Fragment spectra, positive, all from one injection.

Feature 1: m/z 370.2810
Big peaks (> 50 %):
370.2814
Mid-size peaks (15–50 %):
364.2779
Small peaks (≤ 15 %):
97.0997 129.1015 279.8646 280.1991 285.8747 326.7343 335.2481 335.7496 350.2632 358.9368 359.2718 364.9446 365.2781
Low-mass fragments fit 97.0997 C7H13+. Retention 363 s.

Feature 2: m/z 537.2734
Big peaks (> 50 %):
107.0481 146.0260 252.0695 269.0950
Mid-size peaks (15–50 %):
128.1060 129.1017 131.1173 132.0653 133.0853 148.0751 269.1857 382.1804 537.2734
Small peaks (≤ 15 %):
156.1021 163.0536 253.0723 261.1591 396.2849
Low-mass fragments fit 163.0536 C13H7+, 133.0853 C6H13O3+, 131.1173 C6H15N2O+, 128.1060 C7H14NO+. Retention 359 s.

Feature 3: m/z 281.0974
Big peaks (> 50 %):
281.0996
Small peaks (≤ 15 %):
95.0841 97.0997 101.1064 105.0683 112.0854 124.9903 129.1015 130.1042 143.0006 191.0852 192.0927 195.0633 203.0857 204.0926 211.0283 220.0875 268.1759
Low-mass fragments fit 112.0854 C5H10N3+, 105.0683 C8H9+, 97.0997 C7H13+, 95.0841 C7H11+. Retention 390 s.

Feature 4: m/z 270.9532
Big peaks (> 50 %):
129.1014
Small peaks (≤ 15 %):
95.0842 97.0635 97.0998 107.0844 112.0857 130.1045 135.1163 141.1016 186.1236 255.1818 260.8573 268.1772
No confident match or formula. Retention 314 s.

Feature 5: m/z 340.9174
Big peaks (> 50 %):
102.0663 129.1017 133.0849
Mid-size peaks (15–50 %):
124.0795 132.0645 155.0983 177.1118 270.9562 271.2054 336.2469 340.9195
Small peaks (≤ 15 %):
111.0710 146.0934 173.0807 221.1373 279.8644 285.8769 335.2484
Low-mass fragments fit 133.0849 C6H13O3+, 132.0645 C5H10NO3+. Retention 317 s.

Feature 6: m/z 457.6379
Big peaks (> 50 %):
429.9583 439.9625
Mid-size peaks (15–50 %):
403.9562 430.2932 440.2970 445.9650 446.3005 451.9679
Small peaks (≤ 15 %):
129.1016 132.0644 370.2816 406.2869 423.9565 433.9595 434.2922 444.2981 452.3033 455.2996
Low-mass fragments fit 132.0644 C5H10NO3+. Retention 396 s.

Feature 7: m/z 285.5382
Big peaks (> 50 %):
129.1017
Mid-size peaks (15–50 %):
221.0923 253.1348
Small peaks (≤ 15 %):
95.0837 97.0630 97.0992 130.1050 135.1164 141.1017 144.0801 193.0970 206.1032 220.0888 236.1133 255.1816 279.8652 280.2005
No annotation. Retention 316 s.

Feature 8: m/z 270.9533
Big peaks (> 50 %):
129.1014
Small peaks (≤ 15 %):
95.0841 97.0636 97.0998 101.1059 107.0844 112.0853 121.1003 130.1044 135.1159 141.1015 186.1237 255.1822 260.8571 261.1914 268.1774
No confident match or formula. Retention 317 s.

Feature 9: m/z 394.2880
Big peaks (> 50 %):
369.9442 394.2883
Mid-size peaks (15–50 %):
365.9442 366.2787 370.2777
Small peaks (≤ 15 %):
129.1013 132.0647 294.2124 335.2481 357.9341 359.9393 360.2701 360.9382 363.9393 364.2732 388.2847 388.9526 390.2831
Low-mass fragments fit 132.0647 C5H10NO3+. Retention 342 s.

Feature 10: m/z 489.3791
Big peaks (> 50 %):
100.1107 [C6H14N+]
Mid-size peaks (15–50 %):
368.2907 [C25H38NO+ (loss of C3H11N3O2)]
Small peaks (≤ 15 %):
101.1141 128.1060 [C7H14NO+] 213.1961 241.1910 249.1960 369.2939
Likely formula C28H48N4O3 ([M+H]+, ion C28H49N4O3+). Class: Carboxylic acids and derivatives. A better scan would help confirm this. Retention 456 s.

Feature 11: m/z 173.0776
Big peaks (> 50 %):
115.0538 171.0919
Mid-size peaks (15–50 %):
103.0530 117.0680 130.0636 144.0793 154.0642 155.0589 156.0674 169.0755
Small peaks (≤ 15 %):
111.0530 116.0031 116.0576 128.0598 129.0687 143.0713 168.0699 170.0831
Unknown. Retention 377 s.

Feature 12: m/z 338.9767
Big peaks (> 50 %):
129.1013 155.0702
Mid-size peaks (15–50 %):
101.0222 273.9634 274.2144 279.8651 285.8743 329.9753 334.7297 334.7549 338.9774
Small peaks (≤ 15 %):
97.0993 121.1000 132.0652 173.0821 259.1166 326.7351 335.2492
Low-mass fragments fit 132.0652 C5H10NO3+, 121.1000 C9H13+, 101.0222 C4H5O3+. Retention 392 s.

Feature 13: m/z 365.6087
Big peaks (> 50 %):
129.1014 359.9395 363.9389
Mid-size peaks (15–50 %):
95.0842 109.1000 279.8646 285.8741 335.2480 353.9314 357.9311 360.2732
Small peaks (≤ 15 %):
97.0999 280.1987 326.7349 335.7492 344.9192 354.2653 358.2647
Low-mass fragments fit 109.1000 C8H13+, 97.0999 C7H13+, 95.0842 C7H11+. Retention 338 s.

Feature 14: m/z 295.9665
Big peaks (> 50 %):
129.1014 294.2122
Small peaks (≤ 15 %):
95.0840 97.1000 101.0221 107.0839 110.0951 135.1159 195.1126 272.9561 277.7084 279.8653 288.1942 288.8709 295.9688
Low-mass fragments fit 95.0840 C7H11+. Retention 349 s.

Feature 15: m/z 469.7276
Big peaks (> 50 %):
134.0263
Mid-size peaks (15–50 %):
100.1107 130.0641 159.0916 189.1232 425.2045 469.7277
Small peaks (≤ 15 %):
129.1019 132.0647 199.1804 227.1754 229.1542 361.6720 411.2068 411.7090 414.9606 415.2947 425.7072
Low-mass fragments fit 132.0647 C5H10NO3+, 130.0641 C9H8N+, 100.1107 C6H14N+. Retention 378 s.

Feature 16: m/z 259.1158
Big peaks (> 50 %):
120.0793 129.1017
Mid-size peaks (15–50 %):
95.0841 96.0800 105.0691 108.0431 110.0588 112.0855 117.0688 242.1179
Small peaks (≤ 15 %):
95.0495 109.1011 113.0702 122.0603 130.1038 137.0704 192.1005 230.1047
Low-mass fragments fit 120.0793 C8H10N+, 117.0688 C9H9+, 113.0702 C5H9N2O+, 112.0855 C5H10N3+, 105.0691 C8H9+, 96.0800 C6H10N+, 95.0841 C7H11+. Retention 378 s.

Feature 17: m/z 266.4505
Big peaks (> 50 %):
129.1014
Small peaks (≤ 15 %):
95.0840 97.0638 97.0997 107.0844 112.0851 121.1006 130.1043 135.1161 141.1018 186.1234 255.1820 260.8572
Unassigned. Retention 318 s.

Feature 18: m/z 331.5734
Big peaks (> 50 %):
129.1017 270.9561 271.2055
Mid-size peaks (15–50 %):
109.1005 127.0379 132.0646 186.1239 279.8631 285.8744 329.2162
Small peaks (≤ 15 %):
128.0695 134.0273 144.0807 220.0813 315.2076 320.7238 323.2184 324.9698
Low-mass fragments fit 128.0695 C6H10NO2+, 127.0379 C6H7O3+, 109.1005 C8H13+. Retention 318 s.

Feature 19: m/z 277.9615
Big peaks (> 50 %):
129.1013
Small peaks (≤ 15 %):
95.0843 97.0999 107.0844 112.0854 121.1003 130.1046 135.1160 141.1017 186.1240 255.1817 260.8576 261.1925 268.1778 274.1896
Unassigned. Retention 367 s.

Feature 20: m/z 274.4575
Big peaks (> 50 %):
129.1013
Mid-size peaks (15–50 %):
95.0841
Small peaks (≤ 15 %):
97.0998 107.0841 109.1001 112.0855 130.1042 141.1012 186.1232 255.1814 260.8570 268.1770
Unassigned. Retention 341 s.

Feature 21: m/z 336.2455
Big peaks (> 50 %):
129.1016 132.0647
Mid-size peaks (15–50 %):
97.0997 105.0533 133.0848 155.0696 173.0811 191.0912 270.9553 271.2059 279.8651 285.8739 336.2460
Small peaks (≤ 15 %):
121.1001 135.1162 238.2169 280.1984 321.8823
Low-mass fragments fit 135.1162 C10H15+, 133.0848 C6H13O3+, 132.0647 C5H10NO3+, 121.1001 C9H13+, 105.0533 C4H9O3+, 97.0997 C7H13+. Retention 316 s.

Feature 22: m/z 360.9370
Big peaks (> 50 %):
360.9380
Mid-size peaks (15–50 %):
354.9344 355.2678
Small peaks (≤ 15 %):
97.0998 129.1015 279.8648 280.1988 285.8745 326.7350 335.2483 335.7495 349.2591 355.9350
Low-mass fragments fit 97.0998 C7H13+. Retention 315 s.

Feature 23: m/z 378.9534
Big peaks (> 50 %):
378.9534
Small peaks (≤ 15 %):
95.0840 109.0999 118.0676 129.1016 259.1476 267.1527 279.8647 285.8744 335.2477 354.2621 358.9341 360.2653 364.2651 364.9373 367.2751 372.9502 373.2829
Low-mass fragments fit 109.0999 C8H13+, 95.0840 C7H11+. Retention 383 s.

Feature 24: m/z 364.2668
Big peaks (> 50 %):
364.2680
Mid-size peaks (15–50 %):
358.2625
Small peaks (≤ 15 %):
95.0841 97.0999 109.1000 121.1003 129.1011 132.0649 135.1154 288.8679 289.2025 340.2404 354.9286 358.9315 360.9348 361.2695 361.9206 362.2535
Low-mass fragments fit 135.1154 C10H15+, 132.0649 C5H10NO3+, 121.1003 C9H13+, 109.1000 C8H13+, 97.0999 C7H13+, 95.0841 C7H11+. Retention 358 s.

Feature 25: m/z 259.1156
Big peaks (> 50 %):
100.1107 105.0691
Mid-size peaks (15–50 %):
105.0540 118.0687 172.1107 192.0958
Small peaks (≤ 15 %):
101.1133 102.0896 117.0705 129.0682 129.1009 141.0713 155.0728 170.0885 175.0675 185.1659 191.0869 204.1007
Low-mass fragments fit 105.0691 C8H9+, 105.0540 C4H9O3+, 100.1107 C6H14N+. Retention 451 s.

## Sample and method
Sample origin: Photorhabdus or Xenorhabdus
Mass spectrometer: impact
Preparation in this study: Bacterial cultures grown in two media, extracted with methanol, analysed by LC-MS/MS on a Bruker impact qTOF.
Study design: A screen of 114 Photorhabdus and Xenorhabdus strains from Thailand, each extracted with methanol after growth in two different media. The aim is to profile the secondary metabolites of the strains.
Extract: methanol
Method: Bruker impact qTOF LC-MS/MS
Material: bacterial culture extract
Title: PhotoXeno Thai screen
